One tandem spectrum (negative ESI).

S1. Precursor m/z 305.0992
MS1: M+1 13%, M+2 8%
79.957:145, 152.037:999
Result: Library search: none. Candidate ion formulas, none certain: C12H21N2O3S2- 0.51. Top candidate: [M-H]- of C12H22N2O3S2. Retention 3.7 min.

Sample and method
Sample origin: Haliotis discus hannai
Mass spectrometer: ABI Sciex 5600 TripleTOF
Preparation in this study: Hepatopancreas of three pooled abalones ground in liquid nitrogen, extracted with methanol:acetonitrile:water 2:2:1, dried and reconstituted; HILIC UHPLC (BEH Amide) on TripleTOF 6600, positive and negative mode.
Acclimation: 30 °C for 62 days
Material: hepatopancreas
Treatment: 31 °C acute heat for 3 hours
Method: negative ion mode, HILIC
This injection: chromatography: HILIC; Acquity UPLC BEH Amide (100 x 2.1mm, 1.7µm)
Data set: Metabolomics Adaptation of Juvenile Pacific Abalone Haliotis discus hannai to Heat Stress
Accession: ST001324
